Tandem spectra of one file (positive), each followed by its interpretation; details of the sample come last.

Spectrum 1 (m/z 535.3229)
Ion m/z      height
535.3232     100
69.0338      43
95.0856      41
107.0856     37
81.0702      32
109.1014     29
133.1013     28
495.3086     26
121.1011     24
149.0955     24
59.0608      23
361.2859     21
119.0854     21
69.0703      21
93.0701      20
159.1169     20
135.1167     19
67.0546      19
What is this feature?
Formula candidates: C25H47N2O10+ (score 0.58, explains 95%); C26H43N6O6+ (score 0.14, explains 95%). Assuming C25H47N2O10+: peaks explained: 361.2859 C22H37N2O2+, 159.1169 C12H15+, 149.0955 C10H13O+, 135.1167 C10H15+, 119.0854 C9H11+, 109.1014 C8H13+, 107.0856 C8H11+, 95.0856 C7H11+, 93.0701 C7H9+, 81.0702 C6H9+, 69.0703 C5H9+, 69.0338 C4H5O+, 67.0546 C5H7+, 59.0608 C2H7N2+. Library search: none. Eluted at 4.9 min.

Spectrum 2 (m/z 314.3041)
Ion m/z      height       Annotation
95.0856      100          C7H11+
81.0701      96           C6H9+
109.1013     62           C8H13+
67.0546      57           C5H7+
119.0855     57           C9H11+
107.0856     54           C8H11+
135.1167     52           C10H15+
133.1011     51
121.1013     47
93.0699      42           C7H9+
147.1171     39           C11H15+
173.1328     37
69.0702      35           C5H9+
277.2166     32
279.2343     32
83.0858      31           C6H11+
149.1323     31           C11H17+
145.1015     31
What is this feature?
C19H40NO2+; most likely C19H36O2 as [M+NH4]+. No structure assigned. A better scan would help confirm this. Eluted at 4.9 min.

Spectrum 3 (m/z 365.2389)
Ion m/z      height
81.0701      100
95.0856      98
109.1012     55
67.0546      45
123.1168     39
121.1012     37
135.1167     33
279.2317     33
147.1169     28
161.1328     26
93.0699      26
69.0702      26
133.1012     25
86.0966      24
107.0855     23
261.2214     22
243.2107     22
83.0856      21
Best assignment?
Fragments with one fitting formula: 161.1328 C12H17+, 147.1169 C11H15+, 135.1167 C10H15+, 123.1168 C9H15+, 109.1012 C8H13+, 107.0855 C8H11+, 95.0856 C7H11+, 93.0699 C7H9+, 86.0966 C5H12N+, 83.0856 C6H11+, 81.0701 C6H9+, 69.0702 C5H9+, 67.0546 C5H7+. Often a marker: 86.0966 (leucine or isoleucine immonium); isomers are possible. No formula scored well. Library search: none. Eluted at 5.1 min.

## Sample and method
Species: Mus musculus
Mass spectrometer: Q Exactive
Preparation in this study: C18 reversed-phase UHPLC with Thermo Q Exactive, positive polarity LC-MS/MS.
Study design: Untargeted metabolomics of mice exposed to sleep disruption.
Strain: C57BL/6N
Treatment: sleep disruption (group not specified)
Method: C18 reversed-phase UHPLC, positive mode, Q Exactive
Project: ONR MouseStudy
